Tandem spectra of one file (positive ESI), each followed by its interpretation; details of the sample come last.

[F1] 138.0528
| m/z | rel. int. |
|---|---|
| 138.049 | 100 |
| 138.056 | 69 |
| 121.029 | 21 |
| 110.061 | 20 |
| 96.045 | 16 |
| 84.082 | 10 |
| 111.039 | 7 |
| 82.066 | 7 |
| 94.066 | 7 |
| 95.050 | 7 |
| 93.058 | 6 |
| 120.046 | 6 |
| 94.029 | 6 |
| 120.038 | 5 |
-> By mass alone: 96.045 C5H6NO+, 94.029 C5H4NO+, 82.066 C5H8N+. No formula scored well. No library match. Observed at 0.3 min.

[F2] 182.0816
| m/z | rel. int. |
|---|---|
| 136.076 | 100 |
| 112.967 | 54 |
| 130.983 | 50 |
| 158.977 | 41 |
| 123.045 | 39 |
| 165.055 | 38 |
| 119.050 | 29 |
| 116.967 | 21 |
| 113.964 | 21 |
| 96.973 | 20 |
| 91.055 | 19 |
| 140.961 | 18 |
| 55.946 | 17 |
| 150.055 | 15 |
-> [M+H]+ of C9H11NO3; best candidate, uncertain: Tyrosine, NC(Cc1ccc(O)cc1)C(=O)O. Much of the strong signal is not assigned to this ion. Observed at 0.8 min.

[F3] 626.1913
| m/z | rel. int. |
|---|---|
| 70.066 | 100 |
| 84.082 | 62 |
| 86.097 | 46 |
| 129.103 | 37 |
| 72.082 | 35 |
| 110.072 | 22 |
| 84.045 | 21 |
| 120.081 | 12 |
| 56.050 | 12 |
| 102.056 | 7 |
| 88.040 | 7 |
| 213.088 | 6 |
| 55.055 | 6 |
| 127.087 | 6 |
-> By mass alone: 120.081 C8H10N+, 110.072 C5H8N3+, 102.056 C4H8NO2+, 88.040 C3H6NO2+, 86.097 C5H12N+, 84.082 C5H10N+, 84.045 C4H6NO+, 72.082 C4H10N+, 70.066 C4H8N+, 56.050 C3H6N+, 55.055 C4H7+. Often a marker: 110.072 (histidine immonium), 86.097 (leucine or isoleucine immonium), 84.082 (lysine or pipecolate immonium); isomers are possible. No formula scored well. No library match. Observed at 2.3 min.

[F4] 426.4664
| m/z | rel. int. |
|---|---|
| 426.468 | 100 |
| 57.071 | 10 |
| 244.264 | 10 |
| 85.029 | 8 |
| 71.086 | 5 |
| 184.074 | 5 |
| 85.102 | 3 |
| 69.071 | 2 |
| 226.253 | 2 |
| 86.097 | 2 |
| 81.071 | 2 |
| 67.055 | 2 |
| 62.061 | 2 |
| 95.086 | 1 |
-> By mass alone: 95.086 C7H11+, 86.097 C5H12N+, 85.102 C6H13+, 85.029 C4H5O2+, 81.071 C6H9+, 71.086 C5H11+, 69.071 C5H9+, 67.055 C5H7+, 62.061 C2H8NO+, 57.071 C4H9+. No formula scored well. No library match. Observed at 3.4 min.

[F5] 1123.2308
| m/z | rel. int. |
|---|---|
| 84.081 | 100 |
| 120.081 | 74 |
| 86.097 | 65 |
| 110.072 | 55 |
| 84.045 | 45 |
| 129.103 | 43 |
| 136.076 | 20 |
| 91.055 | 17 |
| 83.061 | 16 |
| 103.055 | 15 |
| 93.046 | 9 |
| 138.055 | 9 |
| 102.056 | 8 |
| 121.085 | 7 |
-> By mass alone: 120.081 C8H10N+, 110.072 C5H8N3+, 103.055 C8H7+, 102.056 C4H8NO2+, 93.046 C5H5N2+, 91.055 C7H7+, 86.097 C5H12N+, 84.081 C5H10N+, 84.045 C4H6NO+, 83.061 C4H7N2+. Often a marker: 120.081 (phenylalanine immonium), 110.072 (histidine immonium), 91.055 (benzyl or tropylium); isomers are possible. No formula scored well. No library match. Observed at 6.0 min.

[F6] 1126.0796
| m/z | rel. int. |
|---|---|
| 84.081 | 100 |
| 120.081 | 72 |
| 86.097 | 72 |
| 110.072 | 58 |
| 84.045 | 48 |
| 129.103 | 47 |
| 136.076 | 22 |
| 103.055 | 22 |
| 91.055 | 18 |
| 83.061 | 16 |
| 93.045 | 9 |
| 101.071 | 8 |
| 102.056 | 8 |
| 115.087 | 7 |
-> By mass alone: 120.081 C8H10N+, 115.087 C5H11N2O+, 110.072 C5H8N3+, 103.055 C8H7+, 102.056 C4H8NO2+, 101.071 C4H9N2O+, 93.045 C5H5N2+, 91.055 C7H7+, 86.097 C5H12N+, 84.081 C5H10N+, 84.045 C4H6NO+, 83.061 C4H7N2+. Often a marker: 120.081 (phenylalanine immonium), 110.072 (histidine immonium), 91.055 (benzyl or tropylium); isomers are possible. No formula scored well. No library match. Observed at 6.0 min.

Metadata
Species: Mus musculus
Mass spectrometer: Q Exactive Plus
Sample: extract: methanol-water then dichloromethane-methanol; treatment: influenza A virus infection; health: influenza; method: C8 reverse phase, positive polarity, ddMS2, Q Exactive Plus; material: lung tissue; latitude and longitude as deposited: 35.19 N, 97.44 W
Study: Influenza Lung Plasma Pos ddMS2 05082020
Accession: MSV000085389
